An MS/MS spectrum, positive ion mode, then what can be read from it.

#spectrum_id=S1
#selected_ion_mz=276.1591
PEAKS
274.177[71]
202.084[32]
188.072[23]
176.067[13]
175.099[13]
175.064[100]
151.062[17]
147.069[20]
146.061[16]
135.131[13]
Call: Best ion formula, uncertain: C16H22NO3+. RT = 12.0 min

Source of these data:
Sample origin: Pseudomonas aeruginosa
Mass spectrometer: maXis
Material: bacterial culture
Data set: Microbial Demo Data ASM 2017
Keywords: P. aeruginosa
